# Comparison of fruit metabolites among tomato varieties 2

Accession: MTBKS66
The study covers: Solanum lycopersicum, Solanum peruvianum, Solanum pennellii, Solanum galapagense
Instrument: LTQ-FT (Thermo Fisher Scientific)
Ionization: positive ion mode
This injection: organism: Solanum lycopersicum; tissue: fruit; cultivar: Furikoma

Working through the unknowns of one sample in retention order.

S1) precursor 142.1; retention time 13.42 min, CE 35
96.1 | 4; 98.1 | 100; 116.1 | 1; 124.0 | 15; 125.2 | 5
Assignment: Ion formula probably C6H12N3O+. This scan alone may not settle the call.

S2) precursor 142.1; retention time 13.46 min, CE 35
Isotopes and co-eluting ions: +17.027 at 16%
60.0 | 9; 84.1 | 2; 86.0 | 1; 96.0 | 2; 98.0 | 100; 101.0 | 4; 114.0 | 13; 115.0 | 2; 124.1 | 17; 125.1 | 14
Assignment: Ion formula probably C6H12N3O+. This scan alone may not settle the call.

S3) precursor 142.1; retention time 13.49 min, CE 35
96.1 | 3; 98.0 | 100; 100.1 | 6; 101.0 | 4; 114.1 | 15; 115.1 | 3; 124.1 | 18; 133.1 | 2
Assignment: Ion formula probably C6H12N3O+. This scan alone may not settle the call.

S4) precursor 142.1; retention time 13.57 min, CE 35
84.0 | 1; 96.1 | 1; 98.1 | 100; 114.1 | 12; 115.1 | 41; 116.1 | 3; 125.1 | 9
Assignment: Ion formula probably C6H12N3O+. This scan alone may not settle the call.

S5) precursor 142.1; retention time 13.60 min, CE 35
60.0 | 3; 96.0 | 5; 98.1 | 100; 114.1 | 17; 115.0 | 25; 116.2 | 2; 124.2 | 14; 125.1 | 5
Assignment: Ion formula probably C6H12N3O+. This scan alone may not settle the call.

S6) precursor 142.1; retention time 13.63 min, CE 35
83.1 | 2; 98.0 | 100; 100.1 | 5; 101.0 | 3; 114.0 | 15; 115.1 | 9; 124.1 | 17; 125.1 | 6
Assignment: Ion formula probably C6H12N3O+. This scan alone may not settle the call.

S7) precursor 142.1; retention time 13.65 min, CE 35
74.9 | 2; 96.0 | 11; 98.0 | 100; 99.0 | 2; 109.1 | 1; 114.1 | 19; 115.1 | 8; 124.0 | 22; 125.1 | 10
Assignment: Ion formula probably C6H12N3O+. This scan alone may not settle the call.

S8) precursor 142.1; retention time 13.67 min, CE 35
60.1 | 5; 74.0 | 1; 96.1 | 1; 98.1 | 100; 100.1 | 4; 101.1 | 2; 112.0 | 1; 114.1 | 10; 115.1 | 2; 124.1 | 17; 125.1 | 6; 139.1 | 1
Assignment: C6H12N3O+; most likely C6H11N3O as [M+H]+. No structure assigned. This scan alone may not settle the call.
Structure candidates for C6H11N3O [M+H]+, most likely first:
Histidinol, NC(CO)Cc1c[nH]cn1 0.08
2-(5-amino-3-methylpyrazol-1-yl)ethanol, Cc1cc(N)n(CCO)n1 0.03
none of these 0.89

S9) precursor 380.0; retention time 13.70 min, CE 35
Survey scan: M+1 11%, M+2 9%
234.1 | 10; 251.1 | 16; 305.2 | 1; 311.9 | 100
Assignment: Reads as inorganic or metal-containing ion.

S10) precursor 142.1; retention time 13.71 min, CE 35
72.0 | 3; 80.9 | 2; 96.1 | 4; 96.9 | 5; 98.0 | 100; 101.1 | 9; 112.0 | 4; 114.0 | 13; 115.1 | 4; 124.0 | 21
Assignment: The ion is C6H12N3O+. This scan alone may not settle the call.

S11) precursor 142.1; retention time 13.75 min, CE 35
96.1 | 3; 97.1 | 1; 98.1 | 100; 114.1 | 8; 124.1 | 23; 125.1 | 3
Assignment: The ion is C6H12N3O+. This scan alone may not settle the call.

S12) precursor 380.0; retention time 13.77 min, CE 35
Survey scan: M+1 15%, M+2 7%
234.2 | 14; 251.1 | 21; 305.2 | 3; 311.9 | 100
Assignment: Reads as inorganic or metal-containing ion. This scan alone may not settle the call.

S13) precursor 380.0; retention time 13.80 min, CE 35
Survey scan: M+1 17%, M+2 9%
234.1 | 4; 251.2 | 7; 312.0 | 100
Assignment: Reads as inorganic or metal-containing ion. This scan alone may not settle the call.

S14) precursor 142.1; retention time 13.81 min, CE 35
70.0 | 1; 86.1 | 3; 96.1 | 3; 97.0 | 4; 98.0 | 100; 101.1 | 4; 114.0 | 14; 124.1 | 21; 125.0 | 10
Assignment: The ion is C6H12N3O+. This scan alone may not settle the call.

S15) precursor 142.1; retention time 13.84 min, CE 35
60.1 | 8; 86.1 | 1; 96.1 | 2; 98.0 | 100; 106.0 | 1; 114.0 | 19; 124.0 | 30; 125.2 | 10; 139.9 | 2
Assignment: The ion is C6H12N3O+. This scan alone may not settle the call.

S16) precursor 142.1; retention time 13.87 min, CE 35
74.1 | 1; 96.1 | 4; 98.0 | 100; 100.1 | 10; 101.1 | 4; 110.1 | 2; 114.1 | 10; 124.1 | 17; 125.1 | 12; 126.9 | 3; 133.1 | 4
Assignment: Ion formula probably C6H12N3O+. This scan alone may not settle the call.
